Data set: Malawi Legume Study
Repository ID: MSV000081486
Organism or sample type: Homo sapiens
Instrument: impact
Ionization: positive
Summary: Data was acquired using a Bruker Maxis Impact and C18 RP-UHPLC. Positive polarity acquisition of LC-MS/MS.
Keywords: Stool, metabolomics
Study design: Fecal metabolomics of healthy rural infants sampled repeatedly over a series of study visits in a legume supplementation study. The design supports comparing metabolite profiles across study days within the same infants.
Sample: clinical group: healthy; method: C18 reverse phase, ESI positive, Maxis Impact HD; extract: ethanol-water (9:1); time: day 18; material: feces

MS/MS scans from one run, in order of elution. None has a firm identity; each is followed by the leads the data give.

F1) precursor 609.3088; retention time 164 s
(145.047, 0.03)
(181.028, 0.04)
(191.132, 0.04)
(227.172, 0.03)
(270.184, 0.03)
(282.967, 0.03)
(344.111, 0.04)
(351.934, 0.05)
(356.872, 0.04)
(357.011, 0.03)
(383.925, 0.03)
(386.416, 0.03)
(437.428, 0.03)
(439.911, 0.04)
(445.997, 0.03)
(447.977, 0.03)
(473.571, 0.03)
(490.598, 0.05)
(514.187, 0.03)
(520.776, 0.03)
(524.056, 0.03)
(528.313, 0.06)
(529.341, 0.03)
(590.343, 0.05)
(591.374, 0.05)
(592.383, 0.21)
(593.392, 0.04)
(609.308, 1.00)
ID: Mass differences fit HPO3 to 529.341. No formula scored well. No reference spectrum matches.

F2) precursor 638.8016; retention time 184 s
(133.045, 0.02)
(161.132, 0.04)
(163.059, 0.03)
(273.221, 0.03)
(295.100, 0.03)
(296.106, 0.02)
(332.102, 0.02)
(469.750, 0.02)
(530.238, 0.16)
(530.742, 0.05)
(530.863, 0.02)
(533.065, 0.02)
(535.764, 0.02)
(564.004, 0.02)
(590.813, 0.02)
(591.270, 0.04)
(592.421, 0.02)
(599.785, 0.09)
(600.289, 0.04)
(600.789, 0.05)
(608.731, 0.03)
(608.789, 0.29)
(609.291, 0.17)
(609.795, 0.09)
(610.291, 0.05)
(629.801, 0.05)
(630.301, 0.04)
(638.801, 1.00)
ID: Mass differences fit CH2O to 608.789. Fragments with one fitting formula: 161.132 C12H17+. No formula scored well. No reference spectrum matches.

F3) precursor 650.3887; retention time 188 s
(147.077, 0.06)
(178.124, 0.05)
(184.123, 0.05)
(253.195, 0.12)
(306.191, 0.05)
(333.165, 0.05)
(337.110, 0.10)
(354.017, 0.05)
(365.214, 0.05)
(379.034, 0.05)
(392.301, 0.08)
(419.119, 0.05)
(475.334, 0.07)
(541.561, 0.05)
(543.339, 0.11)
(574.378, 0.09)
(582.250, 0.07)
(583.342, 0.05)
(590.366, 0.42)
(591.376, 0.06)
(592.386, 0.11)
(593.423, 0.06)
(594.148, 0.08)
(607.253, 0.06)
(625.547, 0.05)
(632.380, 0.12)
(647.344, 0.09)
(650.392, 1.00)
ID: Mass differences fit H2O to 632.380, C2H4O2 to 590.366. No formula scored well. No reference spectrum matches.

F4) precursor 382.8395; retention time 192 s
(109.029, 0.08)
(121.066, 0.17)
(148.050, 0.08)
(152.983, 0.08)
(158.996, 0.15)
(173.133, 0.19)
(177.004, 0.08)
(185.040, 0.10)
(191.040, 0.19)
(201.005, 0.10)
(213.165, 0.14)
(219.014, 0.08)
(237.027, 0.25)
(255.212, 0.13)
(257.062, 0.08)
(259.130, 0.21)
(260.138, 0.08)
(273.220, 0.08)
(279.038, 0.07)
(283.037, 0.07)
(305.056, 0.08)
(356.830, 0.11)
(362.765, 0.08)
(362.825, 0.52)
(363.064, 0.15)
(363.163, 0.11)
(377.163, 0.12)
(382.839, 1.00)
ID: Fragments with one fitting formula: 173.133 C13H17+, 121.066 C8H9O+. No formula scored well. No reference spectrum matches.

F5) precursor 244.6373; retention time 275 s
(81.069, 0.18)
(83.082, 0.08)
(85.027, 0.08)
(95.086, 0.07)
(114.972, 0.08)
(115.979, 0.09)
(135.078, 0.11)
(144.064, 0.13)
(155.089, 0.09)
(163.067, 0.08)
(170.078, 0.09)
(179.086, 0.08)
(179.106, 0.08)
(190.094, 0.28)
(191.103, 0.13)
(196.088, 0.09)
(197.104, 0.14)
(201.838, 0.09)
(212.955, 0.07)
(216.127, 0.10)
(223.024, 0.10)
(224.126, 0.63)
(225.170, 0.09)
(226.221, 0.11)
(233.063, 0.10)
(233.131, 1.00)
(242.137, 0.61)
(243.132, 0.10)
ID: No formula scored well. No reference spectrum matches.

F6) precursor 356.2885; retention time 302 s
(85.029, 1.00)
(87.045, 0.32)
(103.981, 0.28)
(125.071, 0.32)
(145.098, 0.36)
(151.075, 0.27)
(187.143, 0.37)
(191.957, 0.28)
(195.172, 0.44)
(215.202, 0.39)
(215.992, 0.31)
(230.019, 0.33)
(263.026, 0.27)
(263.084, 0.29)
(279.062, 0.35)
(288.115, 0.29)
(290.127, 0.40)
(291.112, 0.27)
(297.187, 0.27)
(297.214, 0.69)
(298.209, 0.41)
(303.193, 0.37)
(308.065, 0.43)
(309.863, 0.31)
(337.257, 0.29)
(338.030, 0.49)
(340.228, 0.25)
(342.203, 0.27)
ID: Mass differences fit C3H9N to 297.214. Fragments with one fitting formula: 87.045 C4H7O2+, 85.029 C4H5O2+. No formula scored well. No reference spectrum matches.

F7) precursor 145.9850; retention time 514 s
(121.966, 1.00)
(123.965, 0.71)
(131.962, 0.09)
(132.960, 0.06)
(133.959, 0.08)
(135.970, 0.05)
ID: Likely inorganic or metal-containing ion. Estimated probability 0.80.

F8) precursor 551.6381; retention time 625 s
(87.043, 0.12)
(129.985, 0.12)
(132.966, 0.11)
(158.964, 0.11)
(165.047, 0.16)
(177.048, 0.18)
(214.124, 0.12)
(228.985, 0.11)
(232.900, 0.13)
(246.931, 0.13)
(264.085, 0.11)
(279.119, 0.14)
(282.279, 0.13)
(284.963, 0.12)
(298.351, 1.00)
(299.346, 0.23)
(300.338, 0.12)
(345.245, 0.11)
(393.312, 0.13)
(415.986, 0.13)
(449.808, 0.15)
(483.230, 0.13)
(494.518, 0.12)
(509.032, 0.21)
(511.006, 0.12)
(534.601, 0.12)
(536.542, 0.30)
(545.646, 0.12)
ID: Fragments with one fitting formula: 87.043 C4H7O2+. No formula scored well. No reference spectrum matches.

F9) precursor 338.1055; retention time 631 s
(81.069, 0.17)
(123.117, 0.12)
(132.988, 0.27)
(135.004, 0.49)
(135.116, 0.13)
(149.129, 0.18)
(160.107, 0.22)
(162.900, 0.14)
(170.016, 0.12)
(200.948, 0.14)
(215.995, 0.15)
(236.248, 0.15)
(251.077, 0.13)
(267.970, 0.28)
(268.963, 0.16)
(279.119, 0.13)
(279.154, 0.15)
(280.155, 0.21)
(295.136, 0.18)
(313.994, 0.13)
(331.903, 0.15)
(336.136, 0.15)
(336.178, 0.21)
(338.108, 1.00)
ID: Fragments with one fitting formula: 160.107 C6H14N3O2+, 123.117 C9H15+. No formula scored well. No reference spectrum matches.
